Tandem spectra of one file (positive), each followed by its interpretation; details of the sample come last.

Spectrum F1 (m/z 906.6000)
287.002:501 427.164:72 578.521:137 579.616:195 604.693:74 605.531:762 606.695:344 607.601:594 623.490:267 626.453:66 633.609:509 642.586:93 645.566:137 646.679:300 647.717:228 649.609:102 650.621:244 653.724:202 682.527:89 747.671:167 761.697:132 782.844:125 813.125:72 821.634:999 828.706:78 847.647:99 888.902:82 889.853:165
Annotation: Best ion formula, uncertain: C47H89NO13P+. Another ion of the same compound would help confirm this. RT 86.7 min.

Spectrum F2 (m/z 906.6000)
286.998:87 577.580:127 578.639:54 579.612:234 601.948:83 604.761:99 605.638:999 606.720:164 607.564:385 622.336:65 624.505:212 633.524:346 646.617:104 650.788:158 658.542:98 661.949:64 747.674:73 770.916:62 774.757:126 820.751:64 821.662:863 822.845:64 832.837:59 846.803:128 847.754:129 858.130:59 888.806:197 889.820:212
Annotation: Best ion formula, uncertain: C47H89NO13P+. Another ion of the same compound would help confirm this. RT 84.6 min.

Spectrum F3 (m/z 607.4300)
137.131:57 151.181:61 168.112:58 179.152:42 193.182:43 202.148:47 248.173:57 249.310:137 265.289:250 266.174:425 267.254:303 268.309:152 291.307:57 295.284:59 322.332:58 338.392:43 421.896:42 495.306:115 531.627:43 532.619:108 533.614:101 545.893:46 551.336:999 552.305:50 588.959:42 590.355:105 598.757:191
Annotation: Fragments with one fitting formula: 168.112 C8H14N3O+, 137.131 C10H17+. RT 89.8 min.

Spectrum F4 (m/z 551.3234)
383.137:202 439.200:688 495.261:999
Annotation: C34H48O4P+; most likely C34H47O4P as [M+H]+. No structure assigned. Confidence 0.75. RT 47.3 min.
Possible structures for C34H47O4P [M+H]+ (probability): bis(2,4-ditert-butylphenyl) phenyl phosphate, CC(C)(C)c1ccc(OP(=O)(Oc2ccccc2)Oc2ccc(C(C)(C)C)cc2C(C)(C)C)c(C(C)(C)C)c1 (0.16); CC(C)(C)c1ccc(OP(=O)(Oc2ccc(C(C)(C)C)cc2)Oc2ccc(C(C)(C)C)cc2C(C)(C)C)cc1 (in silico) (0.03); other (0.81)
Peak formulas, by exact mass: 383.137 C22H24O4P+ (C12H24 lost); 439.200 C26H32O4P+ (C8H16 lost); 495.261 C30H40O4P+ (C4H8 lost)

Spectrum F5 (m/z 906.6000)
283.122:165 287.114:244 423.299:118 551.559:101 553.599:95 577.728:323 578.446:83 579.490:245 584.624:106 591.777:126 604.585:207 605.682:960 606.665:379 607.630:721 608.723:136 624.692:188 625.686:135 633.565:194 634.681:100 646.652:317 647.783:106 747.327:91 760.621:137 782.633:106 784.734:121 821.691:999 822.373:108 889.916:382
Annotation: Best ion formula, uncertain: C47H89NO13P+. Another ion of the same compound would help confirm this. RT 88.8 min.

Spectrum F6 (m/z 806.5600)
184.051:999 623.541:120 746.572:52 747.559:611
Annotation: Best ion formula, uncertain: C46H81NO8P+. Confidence 0.62. RT 40.1 min.

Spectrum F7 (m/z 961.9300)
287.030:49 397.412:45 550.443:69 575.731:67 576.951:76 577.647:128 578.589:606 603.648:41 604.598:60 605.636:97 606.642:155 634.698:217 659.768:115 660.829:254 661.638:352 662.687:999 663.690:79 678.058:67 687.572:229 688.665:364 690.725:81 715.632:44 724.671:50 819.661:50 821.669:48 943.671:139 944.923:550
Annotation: Best ion formula, uncertain: C62H122NO5+. The selected precursor is its M+1 isotope peak. RT 74.9 min.

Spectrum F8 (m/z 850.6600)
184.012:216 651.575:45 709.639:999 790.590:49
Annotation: Best ion formula, uncertain: C50H93NO7P+. A better scan would help confirm this. RT 55.5 min.

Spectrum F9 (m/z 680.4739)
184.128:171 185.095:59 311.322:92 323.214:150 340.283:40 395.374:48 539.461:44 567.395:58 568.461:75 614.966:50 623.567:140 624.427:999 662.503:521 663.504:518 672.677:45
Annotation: Best ion formula, uncertain: C42H67NO4P+. Another ion of the same compound would help confirm this. RT 50.9 min.

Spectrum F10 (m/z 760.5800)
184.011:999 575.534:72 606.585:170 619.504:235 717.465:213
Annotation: Best ion formula, uncertain: C42H83NO8P+. A better scan would help confirm this. RT 36.3 min.

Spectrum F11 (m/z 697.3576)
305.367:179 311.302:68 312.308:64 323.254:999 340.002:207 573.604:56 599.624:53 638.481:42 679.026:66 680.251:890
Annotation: Best ion formula, uncertain: C32H57O16+. Much of the strong signal is not assigned to this ion. RT 68.8 min.

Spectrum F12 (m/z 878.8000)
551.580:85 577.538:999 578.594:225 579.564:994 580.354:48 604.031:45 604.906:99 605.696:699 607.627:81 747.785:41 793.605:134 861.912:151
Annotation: Best ion formula, uncertain: C55H106NO6+. The selected precursor is its M+2 isotope peak. RT 85.5 min.

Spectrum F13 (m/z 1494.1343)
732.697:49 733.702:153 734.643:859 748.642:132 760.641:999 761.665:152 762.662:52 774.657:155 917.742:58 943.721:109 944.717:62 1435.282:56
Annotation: Best ion formula, uncertain: C80H164N2NaO16P2+. Another ion of the same compound would help confirm this. Much of the strong signal is not assigned to this ion. RT 45.8 min.

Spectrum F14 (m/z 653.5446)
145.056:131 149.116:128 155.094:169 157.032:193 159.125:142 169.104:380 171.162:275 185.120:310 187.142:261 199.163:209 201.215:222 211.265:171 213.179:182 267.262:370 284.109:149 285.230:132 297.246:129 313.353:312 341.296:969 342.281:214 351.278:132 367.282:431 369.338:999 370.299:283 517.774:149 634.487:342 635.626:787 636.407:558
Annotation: Fragments with one fitting formula: 149.116 C7H17O3+. RT 84.4 min.

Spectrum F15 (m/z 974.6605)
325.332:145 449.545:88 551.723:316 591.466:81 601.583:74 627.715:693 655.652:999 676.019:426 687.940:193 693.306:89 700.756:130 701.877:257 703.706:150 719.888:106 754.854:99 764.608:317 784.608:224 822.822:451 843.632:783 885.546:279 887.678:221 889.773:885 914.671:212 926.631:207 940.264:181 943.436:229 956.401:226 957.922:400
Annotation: Best ion formula, uncertain: C52H97NO13P+. RT 84.7 min.

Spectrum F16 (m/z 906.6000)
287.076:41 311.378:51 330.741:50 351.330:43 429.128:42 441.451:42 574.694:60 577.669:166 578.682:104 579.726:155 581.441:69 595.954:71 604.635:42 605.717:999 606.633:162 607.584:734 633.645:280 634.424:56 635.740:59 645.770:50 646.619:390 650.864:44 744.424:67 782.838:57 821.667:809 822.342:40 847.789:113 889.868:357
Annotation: Best ion formula, uncertain: C47H89NO13P+. Another ion of the same compound would help confirm this. Much of the strong signal is not assigned to this ion. RT 81.2 min.

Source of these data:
Organism or sample type: Homo sapiens
MS platform: LTQ Orbitrap Velos
Preparation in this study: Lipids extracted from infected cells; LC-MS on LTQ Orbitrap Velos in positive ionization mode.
Study design: Lipidomics of human 2B4 cells mock-infected or infected with icSARS-CoV or the icSARS-CoV delta ORF6 mutant at MOI 5. Cells were harvested over a time course from 0 to 72 h post-infection, with replicates per group.
Run details: dose: MOI 5; strain: 2B4; material: cells; time: 24 h post-infection; method: lipidomics, positive ionization, LTQ Orbitrap Velos; treatment: icSARS-CoV delta ORF6 mutant infection
Title: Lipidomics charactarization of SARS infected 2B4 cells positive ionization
Tags: proteomics
Accession: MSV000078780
